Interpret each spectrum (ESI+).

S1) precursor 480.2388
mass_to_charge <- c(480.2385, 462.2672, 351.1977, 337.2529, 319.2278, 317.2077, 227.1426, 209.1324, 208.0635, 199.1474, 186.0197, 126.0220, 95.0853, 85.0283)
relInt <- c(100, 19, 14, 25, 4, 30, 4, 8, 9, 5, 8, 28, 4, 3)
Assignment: Mass differences fit C5H7NO3 to 351.1977. By mass alone: 95.0853 C7H11+, 85.0283 C4H5O2+. Formula candidates: C23H39NNaO6S+ 0.18. RT 5.4 min.

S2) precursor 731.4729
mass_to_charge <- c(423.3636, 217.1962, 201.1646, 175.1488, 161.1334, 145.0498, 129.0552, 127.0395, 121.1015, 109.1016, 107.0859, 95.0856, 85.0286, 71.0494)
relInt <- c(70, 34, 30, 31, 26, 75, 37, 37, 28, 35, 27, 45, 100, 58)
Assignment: Best ion formula, uncertain: C42H67O10+. Estimated probability 0.77. RT 5.4 min.
Fragment ions: 423.3636 = C30H47O+ | 201.1646 = C15H21+ | 175.1488 = C13H19+ | 161.1334 = C12H17+ | 145.0498 = C6H9O4+ | 129.0552 = C6H9O3+ | 127.0395 = C6H7O3+ | 121.1015 = C9H13+ | 109.1016 = C8H13+ | 107.0859 = C8H11+ | 95.0856 = C7H11+ | 85.0286 = C4H5O2+ | 71.0494 = C4H7O+

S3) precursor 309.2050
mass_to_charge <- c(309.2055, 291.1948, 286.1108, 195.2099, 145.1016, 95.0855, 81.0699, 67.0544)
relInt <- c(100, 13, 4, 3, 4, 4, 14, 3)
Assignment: Best ion formula, uncertain: C18H29O4+. Estimated probability 0.65. RT 5.5 min.
Fragment ions: 309.2055 = precursor | 291.1948 = C18H27O3+ (loss of H2O) | 195.2099 = C14H27+ | 145.1016 = C11H13+ | 95.0855 = C7H11+ | 81.0699 = C6H9+ | 67.0544 = C5H7+

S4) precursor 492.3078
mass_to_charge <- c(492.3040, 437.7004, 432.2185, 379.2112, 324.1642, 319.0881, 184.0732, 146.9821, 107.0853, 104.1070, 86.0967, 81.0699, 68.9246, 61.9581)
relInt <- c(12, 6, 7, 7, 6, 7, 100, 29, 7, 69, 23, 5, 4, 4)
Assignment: A weak lead: LPC 16:2, C24H46NO7P, [M+H]+. Estimated probability 0.64. RT 5.5 min.
Fragment ions: 492.3040 = precursor | 184.0732 = C5H15NO4P+ | 107.0853 = C8H11+ | 104.1070 = C5H14NO+ | 86.0967 = C5H12N+ | 81.0699 = C6H9+

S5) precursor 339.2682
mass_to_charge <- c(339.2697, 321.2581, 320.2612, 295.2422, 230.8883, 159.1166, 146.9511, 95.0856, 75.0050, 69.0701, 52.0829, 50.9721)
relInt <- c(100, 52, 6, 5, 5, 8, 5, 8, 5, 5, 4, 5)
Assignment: Best ion formula, uncertain: C24H35O+. Estimated probability 0.85. RT 5.7 min.
Ranked candidates for C24H34O [M+H]+: 0.17 C=CCC12CCC(C=C)CC1=CCC1C3CCCC(=O)C3(C)CCC12 | 0.09 CC1(C)C=CC(C)(C)C=C2C(=C1)CCC1C2CCC2(C)C(=O)CCC12 | 0.05 C=C1CC2(C)C(CCC23OCCC3=CC)C2CCC3=CCCCC3C12 | 0.69 something else
Fragment ions: 339.2697 = precursor | 321.2581 = C24H33+ (loss of H2O) | 295.2422 = C22H31+ (loss of C2H4O) | 159.1166 = C12H15+ | 95.0856 = C7H11+ | 69.0701 = C5H9+

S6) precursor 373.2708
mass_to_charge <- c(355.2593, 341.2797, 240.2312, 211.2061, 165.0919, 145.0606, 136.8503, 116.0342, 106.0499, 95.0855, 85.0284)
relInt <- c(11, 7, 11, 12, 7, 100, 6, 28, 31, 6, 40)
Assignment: [M+H]+ of C19H36N2O5; a weak lead is CCCCCCCCCCCCCC(=O)NCC(=O)NC(CO)C(=O)O or something close to it. Estimated probability 0.60. RT 6.0 min.
Ranked candidates for C19H36N2O5 [M+H]+: 0.60 CCCCCCCCCCCCCC(=O)NCC(=O)NC(CO)C(=O)O | 0.40 something else
Fragment ions: 355.2593 = C19H35N2O4+ (loss of H2O) | 240.2312 = C15H30NO+ | 211.2061 = C14H27O+ | 165.0919 = C10H13O2+ | 145.0606 = C5H9N2O3+ | 116.0342 = C4H6NO3+ | 106.0499 = C3H8NO3+ | 95.0855 = C7H11+ | 85.0284 = C4H5O2+

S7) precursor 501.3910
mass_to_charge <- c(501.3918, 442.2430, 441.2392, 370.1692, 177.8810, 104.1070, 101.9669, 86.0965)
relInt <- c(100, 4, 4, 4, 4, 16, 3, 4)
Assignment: By mass alone: 104.1070 C5H14NO+, 86.0965 C5H12N+. Commonly read as 104.1070 (choline), 86.0965 (leucine or isoleucine immonium), though other structures fit. RT 6.0 min.

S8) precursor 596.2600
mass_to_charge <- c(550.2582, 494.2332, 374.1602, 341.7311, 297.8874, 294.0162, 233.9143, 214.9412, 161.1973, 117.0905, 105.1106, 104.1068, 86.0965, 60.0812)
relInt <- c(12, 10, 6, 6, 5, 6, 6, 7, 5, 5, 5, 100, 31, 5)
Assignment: By mass alone: 104.1068 C5H14NO+, 86.0965 C5H12N+, 60.0812 C3H10N+. Commonly read as 104.1068 (choline), 86.0965 (leucine or isoleucine immonium), though other structures fit. RT 6.2 min.

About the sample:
Source: Mus musculus
Instrument: Q Exactive
Study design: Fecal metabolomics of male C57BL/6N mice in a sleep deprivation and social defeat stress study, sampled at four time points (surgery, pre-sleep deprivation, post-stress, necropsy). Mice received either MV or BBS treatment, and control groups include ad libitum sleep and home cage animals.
Latitude and longitude as deposited: 42.06 N, 87.67 W
Extract: methanol-water (1:1)
Material: stool
Method: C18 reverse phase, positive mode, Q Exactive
Treatment: MV
Time: necropsy
Strain: C57BL/6N
Sleep: ad libitum
Dataset: ONR Primary - Stool
